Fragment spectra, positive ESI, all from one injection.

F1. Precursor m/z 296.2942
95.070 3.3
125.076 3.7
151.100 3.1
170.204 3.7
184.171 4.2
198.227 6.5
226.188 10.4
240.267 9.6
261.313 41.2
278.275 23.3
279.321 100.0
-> Best ion formula, uncertain: C19H38NO+. This scan alone may not settle the call. Some main peaks are unassigned, so the spectrum may be mixed. Elutes at 30.0 min.

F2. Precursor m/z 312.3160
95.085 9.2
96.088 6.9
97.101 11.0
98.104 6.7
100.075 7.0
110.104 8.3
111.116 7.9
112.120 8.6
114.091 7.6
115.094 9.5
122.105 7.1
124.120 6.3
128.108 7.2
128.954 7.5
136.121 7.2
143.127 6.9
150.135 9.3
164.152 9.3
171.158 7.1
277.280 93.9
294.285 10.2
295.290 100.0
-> Losses from the precursor: NH3 to 295.290, H2O + NH3 to 277.280. Low-mass fragments fit 111.116 C8H15+, 97.101 C7H13+, 95.085 C7H11+. No formula scored well. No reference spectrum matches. Elutes at 30.2 min.

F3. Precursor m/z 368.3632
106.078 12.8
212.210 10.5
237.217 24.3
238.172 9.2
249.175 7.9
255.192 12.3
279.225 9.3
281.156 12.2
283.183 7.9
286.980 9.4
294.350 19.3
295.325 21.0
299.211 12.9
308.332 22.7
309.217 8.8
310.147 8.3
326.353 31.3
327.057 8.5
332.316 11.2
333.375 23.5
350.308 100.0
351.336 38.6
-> Losses from the precursor: NH3 to 351.336, C2H2O to 326.353. No formula scored well. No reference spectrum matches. Elutes at 30.4 min.

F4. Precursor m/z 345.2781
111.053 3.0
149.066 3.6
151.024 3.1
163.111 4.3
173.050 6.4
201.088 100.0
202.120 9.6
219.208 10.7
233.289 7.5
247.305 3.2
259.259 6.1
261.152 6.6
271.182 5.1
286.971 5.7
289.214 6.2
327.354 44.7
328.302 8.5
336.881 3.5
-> Ion formula C23H37O2+; adduct and structure open. This scan alone may not settle the call. Some main peaks are unassigned, so the spectrum may be mixed. Elutes at 30.3 min.

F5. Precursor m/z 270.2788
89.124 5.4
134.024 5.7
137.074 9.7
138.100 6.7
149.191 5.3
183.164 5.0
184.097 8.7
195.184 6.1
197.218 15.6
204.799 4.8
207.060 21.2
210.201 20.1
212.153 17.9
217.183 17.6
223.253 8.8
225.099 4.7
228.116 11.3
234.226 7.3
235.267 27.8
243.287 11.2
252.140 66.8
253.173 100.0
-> Best ion formula, uncertain: C17H36NO+. This scan alone may not settle the call. Some main peaks are unassigned, so the spectrum may be mixed. Elutes at 30.1 min.

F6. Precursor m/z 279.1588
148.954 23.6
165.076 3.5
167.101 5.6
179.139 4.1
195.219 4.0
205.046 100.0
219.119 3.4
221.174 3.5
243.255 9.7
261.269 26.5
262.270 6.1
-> Ion formula C16H23O4+; adduct and structure open. This scan alone may not settle the call. Some main peaks are unassigned, so the spectrum may be mixed. Elutes at 31.0 min.

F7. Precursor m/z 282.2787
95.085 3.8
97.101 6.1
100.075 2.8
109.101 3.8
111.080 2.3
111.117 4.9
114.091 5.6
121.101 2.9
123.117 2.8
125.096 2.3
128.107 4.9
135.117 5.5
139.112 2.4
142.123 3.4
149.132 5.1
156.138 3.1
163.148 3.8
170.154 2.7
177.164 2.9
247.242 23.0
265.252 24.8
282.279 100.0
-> Tentatively the lipid FA 18:1 amide (C18H35NO, [M+H]+). Elutes at 30.5 min.
Annotated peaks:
m/z 95.085 C7H11+
m/z 97.101 C7H13+
m/z 100.075 C5H10NO+
m/z 109.101 C8H13+
m/z 111.080 C7H11O+
m/z 111.117 C8H15+
m/z 114.091 C6H12NO+
m/z 121.101 C9H13+
m/z 123.117 C9H15+
m/z 125.096 C8H13O+
m/z 128.107 C7H14NO+
m/z 135.117 C10H15+
m/z 139.112 C9H15O+
m/z 142.123 C8H16NO+
m/z 149.132 C11H17+
m/z 156.138 C9H18NO+
m/z 170.154 C10H20NO+
m/z 247.242 C18H31+
m/z 265.252 C18H33O+
m/z 282.279 C18H36NO+ precursor

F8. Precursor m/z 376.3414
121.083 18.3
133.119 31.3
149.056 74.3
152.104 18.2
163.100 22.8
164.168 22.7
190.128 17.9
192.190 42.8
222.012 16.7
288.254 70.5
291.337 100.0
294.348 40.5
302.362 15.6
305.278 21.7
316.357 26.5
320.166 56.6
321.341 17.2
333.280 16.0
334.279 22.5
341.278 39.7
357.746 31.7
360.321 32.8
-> Best ion formula, uncertain: C21H46NO4+. Some main peaks are unassigned, so the spectrum may be mixed. Elutes at 30.6 min.

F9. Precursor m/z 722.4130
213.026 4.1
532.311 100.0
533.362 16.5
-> Best ion formula, uncertain: C42H57N3NaO6+. This scan alone may not settle the call. Elutes at 30.4 min.

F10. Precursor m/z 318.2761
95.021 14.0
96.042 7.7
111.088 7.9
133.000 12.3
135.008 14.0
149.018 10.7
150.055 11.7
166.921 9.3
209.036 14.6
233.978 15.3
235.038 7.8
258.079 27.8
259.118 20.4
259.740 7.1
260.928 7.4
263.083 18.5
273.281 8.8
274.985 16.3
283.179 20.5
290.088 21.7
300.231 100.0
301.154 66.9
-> Ion formula C19H37NNaO+; adduct and structure open. This ion alone may not settle the call. Some main peaks are unassigned, so the spectrum may be mixed. Elutes at 30.0 min.

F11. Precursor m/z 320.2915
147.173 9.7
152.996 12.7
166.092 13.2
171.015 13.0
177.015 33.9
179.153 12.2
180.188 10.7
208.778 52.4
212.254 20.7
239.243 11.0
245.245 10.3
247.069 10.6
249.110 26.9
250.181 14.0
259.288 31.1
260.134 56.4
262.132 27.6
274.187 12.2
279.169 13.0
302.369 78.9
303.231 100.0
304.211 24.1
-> Best ion formula, uncertain: C19H39NNaO+. This ion alone may not settle the call. Some main peaks are unassigned, so the spectrum may be mixed. Elutes at 30.7 min.

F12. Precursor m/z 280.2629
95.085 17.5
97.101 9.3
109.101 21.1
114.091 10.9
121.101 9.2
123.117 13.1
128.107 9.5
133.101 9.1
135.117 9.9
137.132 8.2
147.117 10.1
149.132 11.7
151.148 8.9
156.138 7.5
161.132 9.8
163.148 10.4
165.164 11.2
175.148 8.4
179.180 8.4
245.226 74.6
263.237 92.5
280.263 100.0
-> Tentatively the lipid FA 18:2 amide (C18H33NO, [M+H]+). Elutes at 30.7 min.
Annotated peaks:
m/z 95.085 C7H11+
m/z 97.101 C7H13+
m/z 109.101 C8H13+
m/z 114.091 C6H12NO+
m/z 121.101 C9H13+
m/z 123.117 C9H15+
m/z 128.107 C7H14NO+
m/z 133.101 C10H13+
m/z 135.117 C10H15+
m/z 137.132 C10H17+
m/z 147.117 C11H15+
m/z 149.132 C11H17+
m/z 151.148 C11H19+
m/z 156.138 C9H18NO+
m/z 163.148 C12H19+
m/z 165.164 C12H21+
m/z 179.180 C13H23+
m/z 245.226 C18H29+
m/z 263.237 C18H31O+
m/z 280.263 C18H34NO+ precursor

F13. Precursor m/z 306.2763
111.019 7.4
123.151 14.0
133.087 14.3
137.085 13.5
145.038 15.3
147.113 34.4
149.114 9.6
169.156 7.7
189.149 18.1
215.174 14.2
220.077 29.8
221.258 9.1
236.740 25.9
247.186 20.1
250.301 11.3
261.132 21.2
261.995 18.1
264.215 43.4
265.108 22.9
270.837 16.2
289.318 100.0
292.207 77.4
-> Best ion formula, uncertain: C18H37NNaO+. This ion alone may not settle the call. Some main peaks are unassigned, so the spectrum may be mixed. Elutes at 30.6 min.

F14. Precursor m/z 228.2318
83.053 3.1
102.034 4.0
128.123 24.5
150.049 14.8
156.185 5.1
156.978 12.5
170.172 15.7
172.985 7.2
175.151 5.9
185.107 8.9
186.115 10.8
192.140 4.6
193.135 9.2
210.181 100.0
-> Best ion formula, uncertain: C14H30NO+. This scan alone may not settle the call. Some main peaks are unassigned, so the spectrum may be mixed. Elutes at 30.5 min.

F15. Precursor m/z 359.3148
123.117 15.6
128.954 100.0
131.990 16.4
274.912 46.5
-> Best ion formula, uncertain: C21H43O4+. Elutes at 30.5 min.

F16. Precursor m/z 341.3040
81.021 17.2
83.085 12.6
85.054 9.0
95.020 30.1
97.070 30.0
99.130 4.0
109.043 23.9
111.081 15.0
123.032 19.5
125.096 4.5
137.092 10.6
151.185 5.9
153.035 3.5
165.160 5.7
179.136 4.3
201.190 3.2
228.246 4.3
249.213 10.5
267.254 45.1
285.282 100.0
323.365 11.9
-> Best ion formula, uncertain: C21H41O3+. Some main peaks are unassigned, so the spectrum may be mixed. Elutes at 30.5 min.

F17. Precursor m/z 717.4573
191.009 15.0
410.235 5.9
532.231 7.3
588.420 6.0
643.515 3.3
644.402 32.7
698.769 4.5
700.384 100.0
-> Best ion formula, uncertain: C42H61N4O6+. This scan alone may not settle the call. Some main peaks are unassigned, so the spectrum may be mixed. Elutes at 30.4 min.

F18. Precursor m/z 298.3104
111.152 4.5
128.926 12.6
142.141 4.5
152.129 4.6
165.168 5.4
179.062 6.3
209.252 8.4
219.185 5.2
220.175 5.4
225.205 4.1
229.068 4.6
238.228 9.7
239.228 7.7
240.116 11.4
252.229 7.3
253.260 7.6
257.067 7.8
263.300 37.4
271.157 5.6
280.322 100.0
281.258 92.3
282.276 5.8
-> Best ion formula, uncertain: C19H40NO+. This scan alone may not settle the call. Some main peaks are unassigned, so the spectrum may be mixed. Elutes at 30.0 min.

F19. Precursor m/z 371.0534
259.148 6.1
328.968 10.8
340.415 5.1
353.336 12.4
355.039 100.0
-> Likely metal adduct ion. This scan alone may not settle the call. Elutes at 30.8 min.

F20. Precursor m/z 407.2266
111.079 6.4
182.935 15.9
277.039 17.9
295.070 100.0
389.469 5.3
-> Ion formula C20H39O4S2+; adduct and structure open. This scan alone may not settle the call. Some main peaks are unassigned, so the spectrum may be mixed. Elutes at 30.8 min.

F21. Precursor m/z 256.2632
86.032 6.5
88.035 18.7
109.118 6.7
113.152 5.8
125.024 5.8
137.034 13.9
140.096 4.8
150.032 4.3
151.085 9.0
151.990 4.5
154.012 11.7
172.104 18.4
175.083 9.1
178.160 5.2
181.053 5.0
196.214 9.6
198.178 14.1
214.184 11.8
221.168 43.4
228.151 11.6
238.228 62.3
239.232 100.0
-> Best ion formula, uncertain: C16H34NO+. Some main peaks are unassigned, so the spectrum may be mixed. Elutes at 30.9 min.

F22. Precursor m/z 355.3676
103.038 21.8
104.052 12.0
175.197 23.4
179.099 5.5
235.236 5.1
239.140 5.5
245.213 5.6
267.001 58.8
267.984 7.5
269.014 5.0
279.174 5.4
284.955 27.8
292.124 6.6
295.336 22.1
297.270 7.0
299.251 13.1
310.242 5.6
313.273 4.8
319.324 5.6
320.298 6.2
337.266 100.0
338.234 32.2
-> Likely siloxane background ion. This scan alone may not settle the call. Elutes at 30.4 min.

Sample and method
Organism or sample type: Homo sapiens
Acquired on: LTQ Orbitrap Velos
Study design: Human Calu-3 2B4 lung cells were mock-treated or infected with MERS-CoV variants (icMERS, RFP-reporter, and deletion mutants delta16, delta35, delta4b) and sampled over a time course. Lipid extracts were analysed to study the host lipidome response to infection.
Method: lipidomics, positive mode
Material: Calu-3 2B4 cells
Treatment: MERS-CoV delta35 mutant infection
Time: 3 hours
Project: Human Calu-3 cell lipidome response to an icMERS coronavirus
